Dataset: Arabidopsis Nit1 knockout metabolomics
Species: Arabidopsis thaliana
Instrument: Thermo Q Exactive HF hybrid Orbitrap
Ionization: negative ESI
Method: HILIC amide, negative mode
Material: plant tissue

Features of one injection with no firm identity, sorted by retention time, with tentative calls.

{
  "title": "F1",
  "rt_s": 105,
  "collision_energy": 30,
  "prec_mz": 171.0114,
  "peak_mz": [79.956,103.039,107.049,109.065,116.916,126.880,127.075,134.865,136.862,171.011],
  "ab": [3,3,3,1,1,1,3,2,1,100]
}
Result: Tentative composition C7H7O3S-.

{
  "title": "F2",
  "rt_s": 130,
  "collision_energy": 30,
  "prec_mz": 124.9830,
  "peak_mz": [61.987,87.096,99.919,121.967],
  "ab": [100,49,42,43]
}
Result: Likely inorganic or metal-containing ion. Estimated probability 0.65.

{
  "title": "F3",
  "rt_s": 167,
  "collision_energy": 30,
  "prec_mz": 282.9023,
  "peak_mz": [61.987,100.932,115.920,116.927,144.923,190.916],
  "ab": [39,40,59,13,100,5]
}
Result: Likely inorganic or metal-containing ion. Estimated probability 0.80.
